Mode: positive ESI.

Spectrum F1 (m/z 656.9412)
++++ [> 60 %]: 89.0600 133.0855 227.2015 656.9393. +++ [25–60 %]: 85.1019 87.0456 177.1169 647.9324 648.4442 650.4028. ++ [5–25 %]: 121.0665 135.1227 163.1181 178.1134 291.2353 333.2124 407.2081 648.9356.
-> Low-mass fragments fit 89.0600 C4H9O2+, 85.1019 C6H13+. Possible markers: 89.0600 (polyethylene glycol unit). RT = 6.2 min

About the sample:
Organism: Homo sapiens
MS platform: maXis
Preparation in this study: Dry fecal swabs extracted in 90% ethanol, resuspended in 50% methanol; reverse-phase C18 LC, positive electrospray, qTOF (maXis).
Study design: Untargeted LC-MS/MS metabolomics of fecal swab samples from a large citizen-science human gut cohort.
Run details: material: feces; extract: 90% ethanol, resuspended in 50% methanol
Project: AmericanGut3K dataset
MassIVE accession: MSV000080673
